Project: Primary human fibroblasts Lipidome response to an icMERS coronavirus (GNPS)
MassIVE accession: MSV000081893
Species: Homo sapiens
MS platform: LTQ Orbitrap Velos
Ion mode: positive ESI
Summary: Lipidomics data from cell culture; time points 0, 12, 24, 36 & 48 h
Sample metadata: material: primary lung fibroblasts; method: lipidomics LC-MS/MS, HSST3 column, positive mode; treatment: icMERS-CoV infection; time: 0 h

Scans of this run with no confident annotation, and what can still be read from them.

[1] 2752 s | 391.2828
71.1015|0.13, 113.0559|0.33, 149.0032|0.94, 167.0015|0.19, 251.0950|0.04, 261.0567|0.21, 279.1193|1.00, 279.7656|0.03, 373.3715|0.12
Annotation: Best ion formula, uncertain: C24H39O4+. A better scan would help confirm this. Some main peaks are unassigned, so the spectrum may be mixed.

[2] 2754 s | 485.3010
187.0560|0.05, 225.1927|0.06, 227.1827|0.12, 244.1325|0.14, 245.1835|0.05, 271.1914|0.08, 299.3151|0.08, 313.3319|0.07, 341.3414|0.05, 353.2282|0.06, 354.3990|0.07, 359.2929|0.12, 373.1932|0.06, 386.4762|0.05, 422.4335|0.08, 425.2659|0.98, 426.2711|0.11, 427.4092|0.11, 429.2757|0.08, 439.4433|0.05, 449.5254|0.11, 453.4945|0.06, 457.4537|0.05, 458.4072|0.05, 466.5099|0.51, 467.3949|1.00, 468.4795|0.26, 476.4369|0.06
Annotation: Best ion formula, uncertain: C28H41N2O5+. A better scan would help confirm this.

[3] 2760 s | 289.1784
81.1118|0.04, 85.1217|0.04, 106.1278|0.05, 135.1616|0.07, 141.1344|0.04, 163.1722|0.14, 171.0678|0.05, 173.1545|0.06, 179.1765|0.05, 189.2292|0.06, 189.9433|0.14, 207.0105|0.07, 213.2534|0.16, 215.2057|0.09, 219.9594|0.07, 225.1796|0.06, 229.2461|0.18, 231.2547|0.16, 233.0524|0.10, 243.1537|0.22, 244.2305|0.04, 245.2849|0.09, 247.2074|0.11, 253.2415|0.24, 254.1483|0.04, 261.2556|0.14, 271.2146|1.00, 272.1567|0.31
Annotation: Best ion formula, uncertain: C18H25O3+. A better scan would help confirm this. Some main peaks are unassigned, so the spectrum may be mixed.
